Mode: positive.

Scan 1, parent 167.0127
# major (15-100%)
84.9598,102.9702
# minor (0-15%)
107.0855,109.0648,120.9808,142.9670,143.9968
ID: Reads as inorganic or metal-containing ion. Estimated probability 0.80. RT 8.0 min.

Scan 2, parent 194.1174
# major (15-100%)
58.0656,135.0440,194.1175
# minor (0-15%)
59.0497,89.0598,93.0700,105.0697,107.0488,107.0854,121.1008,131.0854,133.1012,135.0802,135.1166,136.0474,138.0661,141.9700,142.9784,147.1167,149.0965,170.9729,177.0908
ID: Likely formula C11H15NO2 ([M+H]+, ion C11H16NO2+). Estimated probability 0.84. RT 8.0 min.

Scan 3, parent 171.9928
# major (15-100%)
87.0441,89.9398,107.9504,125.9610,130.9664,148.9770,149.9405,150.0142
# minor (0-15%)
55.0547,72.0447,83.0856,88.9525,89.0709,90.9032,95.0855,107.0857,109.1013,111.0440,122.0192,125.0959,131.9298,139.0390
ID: Probably not a sample metabolite as such: iron adduct ion, FeC4H8N2O2+. A better scan would help confirm this. Estimated probability 0.92. RT 8.0 min.

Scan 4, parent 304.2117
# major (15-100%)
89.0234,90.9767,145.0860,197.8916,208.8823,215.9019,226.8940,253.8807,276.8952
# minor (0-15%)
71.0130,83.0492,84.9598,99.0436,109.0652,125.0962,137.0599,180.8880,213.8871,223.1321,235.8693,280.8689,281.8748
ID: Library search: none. No confident formula. Small ions: 89.0234 C3H5O3+, 71.0130 C3H3O2+. RT 8.1 min.

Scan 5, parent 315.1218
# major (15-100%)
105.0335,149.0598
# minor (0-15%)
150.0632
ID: [M+H]+ of C18H18O5, probably Diethylene glycol dibenzoate, O=C(OCCOCCOC(=O)c1ccccc1)c1ccccc1. Estimated probability 0.84. RT 8.1 min.
Possible structures for C18H18O5 [M+H]+ (probability): Diethylene glycol dibenzoate, O=C(OCCOCCOC(=O)c1ccccc1)c1ccccc1 0.84; other 0.16

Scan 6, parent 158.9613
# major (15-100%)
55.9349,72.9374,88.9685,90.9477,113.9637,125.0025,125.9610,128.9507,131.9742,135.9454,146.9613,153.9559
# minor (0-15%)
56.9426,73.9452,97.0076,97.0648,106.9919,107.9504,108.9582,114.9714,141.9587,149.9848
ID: Reads as inorganic or metal-containing ion. Estimated probability 0.80. RT 8.1 min.

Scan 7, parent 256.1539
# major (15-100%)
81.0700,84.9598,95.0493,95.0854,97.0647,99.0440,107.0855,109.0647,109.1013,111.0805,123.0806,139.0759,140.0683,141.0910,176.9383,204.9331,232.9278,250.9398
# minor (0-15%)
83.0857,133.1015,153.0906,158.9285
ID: Composition C13H22NO4+; not identified further. This ion alone may not settle the call. Estimated probability 0.94. RT 8.1 min.

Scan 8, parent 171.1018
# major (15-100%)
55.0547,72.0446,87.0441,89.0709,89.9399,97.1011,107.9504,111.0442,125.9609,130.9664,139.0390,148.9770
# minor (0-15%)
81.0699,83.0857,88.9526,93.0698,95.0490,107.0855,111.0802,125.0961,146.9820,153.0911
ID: Likely formula C9H14O3 ([M+H]+, ion C9H15O3+). Much of the strong signal is not assigned to this ion. RT 8.1 min.

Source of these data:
Organism: Homo sapiens
Mass spectrometer: Q Exactive
Time: day 3
Extract: ethanol-water (9:1)
Method: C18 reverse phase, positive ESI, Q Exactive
Material: oral cavity swab
